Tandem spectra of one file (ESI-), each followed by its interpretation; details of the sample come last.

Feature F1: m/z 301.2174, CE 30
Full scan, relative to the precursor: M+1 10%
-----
59.0138, 999 [C2H3O2-];
60.0171, 67;
217.0030, 138;
218.0060, 103;
232.9244, 61;
257.2271, 90 [C19H29-];
299.2596, 75;
301.2179, 237 [precursor]
-----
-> Best ion formula, uncertain: C20H29O2-. (p = 0.65). RT 119 s.

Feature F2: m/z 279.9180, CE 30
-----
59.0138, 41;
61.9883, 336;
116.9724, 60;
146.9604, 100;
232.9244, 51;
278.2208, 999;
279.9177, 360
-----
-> Best ion formula, uncertain: C2F6NO4S2-. RT 129 s.

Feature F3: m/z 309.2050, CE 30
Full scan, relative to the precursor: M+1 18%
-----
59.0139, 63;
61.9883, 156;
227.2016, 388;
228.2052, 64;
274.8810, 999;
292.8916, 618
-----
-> Best ion formula, uncertain: C16H30NaO4-. This ion alone may not settle the call. Much of the strong signal is not assigned to this ion. RT 132 s.

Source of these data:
Source: Homo sapiens
Mass spectrometer: Thermo Q Exactive Orbitrap
Material: blood serum
Treatment: ayahuasca
Clinical group: treatment-resistant depression
Sample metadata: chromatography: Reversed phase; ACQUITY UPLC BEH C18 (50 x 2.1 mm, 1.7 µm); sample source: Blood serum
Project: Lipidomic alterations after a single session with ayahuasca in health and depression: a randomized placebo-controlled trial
